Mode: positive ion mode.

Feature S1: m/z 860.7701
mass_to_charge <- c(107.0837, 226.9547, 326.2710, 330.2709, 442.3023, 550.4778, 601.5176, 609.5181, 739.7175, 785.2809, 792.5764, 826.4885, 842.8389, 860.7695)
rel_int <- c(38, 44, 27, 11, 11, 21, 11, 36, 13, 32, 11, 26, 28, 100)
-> Tentative composition C54H102NO6+. Much of the strong signal is not assigned to this ion.

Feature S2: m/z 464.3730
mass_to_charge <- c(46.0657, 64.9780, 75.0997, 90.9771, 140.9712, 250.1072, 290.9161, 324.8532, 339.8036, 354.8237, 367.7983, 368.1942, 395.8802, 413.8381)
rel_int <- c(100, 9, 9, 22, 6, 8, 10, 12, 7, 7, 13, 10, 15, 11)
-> Tentative composition C28H50NO4+.
Chance of each structure for C28H46O4 [M+NH4]+: Didecyl phthalate, CCCCCCCCCCOC(=O)c1ccccc1C(=O)OCCCCCCCCCC 0.20 | other 0.80
Peaks: 46.0657 C2H8N+

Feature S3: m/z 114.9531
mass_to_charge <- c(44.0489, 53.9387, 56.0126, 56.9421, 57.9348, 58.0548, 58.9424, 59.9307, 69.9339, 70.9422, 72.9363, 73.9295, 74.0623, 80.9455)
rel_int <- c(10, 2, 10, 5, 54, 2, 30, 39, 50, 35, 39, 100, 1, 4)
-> Likely inorganic or metal-containing ion.

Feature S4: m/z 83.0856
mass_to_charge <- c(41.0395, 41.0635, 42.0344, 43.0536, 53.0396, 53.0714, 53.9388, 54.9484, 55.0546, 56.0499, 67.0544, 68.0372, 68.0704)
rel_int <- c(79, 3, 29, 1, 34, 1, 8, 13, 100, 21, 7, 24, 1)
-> Ion formula C6H11+; adduct and structure open. This scan alone may not settle the call.
Peaks: 41.0395 C3H5+ | 55.0546 C4H7+ | 67.0544 C5H7+

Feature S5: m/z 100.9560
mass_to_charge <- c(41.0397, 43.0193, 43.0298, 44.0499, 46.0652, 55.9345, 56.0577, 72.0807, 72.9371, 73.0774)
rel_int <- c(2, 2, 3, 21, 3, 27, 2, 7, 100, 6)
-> Likely inorganic or metal-containing ion.

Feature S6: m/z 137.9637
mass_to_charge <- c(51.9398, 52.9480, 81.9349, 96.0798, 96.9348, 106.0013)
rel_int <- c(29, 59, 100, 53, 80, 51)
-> Likely inorganic or metal-containing ion.

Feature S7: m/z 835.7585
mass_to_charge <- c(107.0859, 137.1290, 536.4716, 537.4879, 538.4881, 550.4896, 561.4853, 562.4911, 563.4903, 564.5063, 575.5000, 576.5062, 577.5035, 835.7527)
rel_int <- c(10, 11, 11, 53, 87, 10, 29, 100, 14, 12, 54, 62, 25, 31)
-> By mass alone: 107.0859 C8H11+. Formula: undetermined. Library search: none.

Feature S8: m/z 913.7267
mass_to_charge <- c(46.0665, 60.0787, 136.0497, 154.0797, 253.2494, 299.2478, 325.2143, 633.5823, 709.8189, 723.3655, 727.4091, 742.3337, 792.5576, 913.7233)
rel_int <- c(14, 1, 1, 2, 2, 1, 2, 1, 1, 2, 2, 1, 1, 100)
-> Tentative composition C60H97O6+.

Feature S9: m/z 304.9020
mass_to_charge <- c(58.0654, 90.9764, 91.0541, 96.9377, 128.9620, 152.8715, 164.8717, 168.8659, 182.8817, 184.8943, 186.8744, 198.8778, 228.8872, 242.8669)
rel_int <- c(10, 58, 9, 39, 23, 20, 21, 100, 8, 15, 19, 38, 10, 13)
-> Likely inorganic or metal-containing ion.

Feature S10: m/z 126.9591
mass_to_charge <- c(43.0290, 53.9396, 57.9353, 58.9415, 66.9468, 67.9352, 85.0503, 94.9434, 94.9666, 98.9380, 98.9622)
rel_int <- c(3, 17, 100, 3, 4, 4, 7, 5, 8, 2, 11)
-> Likely inorganic or metal-containing ion.

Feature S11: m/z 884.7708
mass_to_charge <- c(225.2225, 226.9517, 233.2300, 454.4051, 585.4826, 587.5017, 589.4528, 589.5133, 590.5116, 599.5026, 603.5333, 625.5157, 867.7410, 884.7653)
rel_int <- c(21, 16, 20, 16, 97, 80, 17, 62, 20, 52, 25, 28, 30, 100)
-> Ion formula C56H102NO6+; adduct and structure open.

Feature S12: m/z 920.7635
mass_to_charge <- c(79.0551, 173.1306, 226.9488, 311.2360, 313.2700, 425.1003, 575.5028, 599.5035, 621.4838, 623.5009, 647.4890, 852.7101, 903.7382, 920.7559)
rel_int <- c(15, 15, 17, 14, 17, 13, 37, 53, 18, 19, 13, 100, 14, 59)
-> Losses from the precursor: NH3 to 903.7382. Formula: undetermined. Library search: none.

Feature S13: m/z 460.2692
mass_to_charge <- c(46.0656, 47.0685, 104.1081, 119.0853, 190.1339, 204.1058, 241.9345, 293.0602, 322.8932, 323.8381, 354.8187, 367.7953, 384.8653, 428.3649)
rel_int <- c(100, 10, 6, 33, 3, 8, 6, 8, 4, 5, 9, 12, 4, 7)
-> By mass alone: 119.0853 C9H11+, 46.0656 C2H8N+. Formula: undetermined. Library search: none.

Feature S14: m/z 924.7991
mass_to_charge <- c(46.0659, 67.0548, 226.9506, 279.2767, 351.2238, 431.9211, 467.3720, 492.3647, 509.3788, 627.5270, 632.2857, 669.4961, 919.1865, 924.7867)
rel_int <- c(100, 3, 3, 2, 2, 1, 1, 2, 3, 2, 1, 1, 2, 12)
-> Tentative composition C59H106NO6+. Class: Glycerolipids.

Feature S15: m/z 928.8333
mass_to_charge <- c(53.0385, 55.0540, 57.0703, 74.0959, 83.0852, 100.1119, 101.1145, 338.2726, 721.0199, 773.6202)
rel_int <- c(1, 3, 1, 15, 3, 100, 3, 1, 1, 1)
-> Tentative composition C59H110NO6+.

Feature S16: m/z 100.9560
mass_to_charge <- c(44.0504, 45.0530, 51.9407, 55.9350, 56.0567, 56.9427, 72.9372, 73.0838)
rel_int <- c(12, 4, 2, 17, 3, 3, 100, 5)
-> Likely inorganic or metal-containing ion.

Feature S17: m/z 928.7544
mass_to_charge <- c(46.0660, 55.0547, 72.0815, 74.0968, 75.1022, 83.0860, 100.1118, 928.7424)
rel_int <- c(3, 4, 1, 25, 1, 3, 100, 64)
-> By mass alone: 100.1118 C6H14N+, 74.0968 C4H12N+. Formula: undetermined. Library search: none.

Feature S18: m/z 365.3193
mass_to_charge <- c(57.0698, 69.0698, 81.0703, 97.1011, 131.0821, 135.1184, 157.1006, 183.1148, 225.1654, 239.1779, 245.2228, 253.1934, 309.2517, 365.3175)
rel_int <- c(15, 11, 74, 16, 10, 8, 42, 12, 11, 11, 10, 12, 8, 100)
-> Tentative formulas, best first: C27H41+ 0.66. If C27H41+: peaks explained: 239.1779 C18H23+, 157.1006 C12H13+, 97.1011 C7H13+, 81.0703 C6H9+, 69.0698 C5H9+, 57.0698 C4H9+. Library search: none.

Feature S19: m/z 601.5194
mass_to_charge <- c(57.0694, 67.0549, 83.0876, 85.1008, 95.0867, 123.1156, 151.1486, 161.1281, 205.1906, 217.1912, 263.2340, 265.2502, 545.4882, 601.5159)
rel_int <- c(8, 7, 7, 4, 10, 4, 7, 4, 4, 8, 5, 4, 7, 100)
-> By mass alone: 161.1281 C7H17N2O2+, 85.1008 C6H13+, 57.0694 C4H9+. Formula: undetermined. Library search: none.

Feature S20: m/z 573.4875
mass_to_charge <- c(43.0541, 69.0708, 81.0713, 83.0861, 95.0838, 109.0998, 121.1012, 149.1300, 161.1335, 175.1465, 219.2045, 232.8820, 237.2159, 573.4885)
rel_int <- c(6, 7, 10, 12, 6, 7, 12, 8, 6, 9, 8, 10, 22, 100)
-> Tentative composition C37H65O4+.

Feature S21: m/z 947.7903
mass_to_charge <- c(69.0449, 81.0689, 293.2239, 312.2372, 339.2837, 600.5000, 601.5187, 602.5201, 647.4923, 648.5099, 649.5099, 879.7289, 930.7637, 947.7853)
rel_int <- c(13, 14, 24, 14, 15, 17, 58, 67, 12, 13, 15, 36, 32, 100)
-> Losses from the precursor: NH3 to 930.7637, C5H8 to 879.7289. By mass alone: 69.0449 C3H5N2+. Formula: undetermined. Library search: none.

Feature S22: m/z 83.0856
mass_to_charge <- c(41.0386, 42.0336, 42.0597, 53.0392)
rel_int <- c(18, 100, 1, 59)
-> Tentative composition C6H11+.

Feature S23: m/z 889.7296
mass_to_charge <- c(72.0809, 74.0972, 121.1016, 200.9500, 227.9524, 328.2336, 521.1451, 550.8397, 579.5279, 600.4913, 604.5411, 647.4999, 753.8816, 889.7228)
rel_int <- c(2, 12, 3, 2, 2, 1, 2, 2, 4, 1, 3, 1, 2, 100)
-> By mass alone: 72.0809 C4H10N+. Formula: undetermined. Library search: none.

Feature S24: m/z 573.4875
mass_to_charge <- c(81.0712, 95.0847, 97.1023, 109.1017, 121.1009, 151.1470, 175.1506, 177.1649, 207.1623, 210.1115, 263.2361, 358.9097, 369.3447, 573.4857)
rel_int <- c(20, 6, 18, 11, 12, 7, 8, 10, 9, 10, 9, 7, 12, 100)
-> Tentative composition C37H65O4+. The call may need more than this one scan.

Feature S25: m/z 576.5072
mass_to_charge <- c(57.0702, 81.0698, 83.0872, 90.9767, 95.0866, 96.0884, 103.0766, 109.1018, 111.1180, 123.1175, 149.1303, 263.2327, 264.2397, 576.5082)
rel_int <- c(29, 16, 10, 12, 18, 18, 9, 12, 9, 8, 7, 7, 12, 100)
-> By mass alone: 81.0698 C6H9+, 57.0702 C4H9+. Formula: undetermined. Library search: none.

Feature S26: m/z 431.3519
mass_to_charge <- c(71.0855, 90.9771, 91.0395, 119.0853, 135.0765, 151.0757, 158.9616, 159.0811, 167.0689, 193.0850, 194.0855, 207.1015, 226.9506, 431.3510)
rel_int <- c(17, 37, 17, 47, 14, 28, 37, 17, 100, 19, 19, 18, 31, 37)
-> Tentative composition C28H47O3+.

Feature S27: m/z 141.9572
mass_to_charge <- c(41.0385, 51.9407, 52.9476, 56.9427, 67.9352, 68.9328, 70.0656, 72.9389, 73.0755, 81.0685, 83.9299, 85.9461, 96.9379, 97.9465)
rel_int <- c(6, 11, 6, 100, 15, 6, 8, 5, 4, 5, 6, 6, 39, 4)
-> Likely inorganic or metal-containing ion.

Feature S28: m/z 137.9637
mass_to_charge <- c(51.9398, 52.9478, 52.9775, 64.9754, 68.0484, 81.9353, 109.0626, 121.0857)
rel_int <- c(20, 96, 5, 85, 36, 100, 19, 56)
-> Likely inorganic or metal-containing ion.

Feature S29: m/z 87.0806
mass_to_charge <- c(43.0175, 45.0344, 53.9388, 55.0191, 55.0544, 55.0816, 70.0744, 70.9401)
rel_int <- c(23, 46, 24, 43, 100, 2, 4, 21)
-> Tentative composition C5H11O+. The call may need more than this one scan.
Chance of each structure for C5H10O [M+H]+: 2-Pentanone, CCCC(C)=O 0.12 | Isovaleraldehyde, CC(C)CC=O 0.03 | other 0.85
Peaks: 43.0175 C2H3O+ | 45.0344 C2H5O+ | 55.0544 C4H7+

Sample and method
Species: Homo sapiens
MS platform: 6545 Q-TOF LC/MS
Dataset: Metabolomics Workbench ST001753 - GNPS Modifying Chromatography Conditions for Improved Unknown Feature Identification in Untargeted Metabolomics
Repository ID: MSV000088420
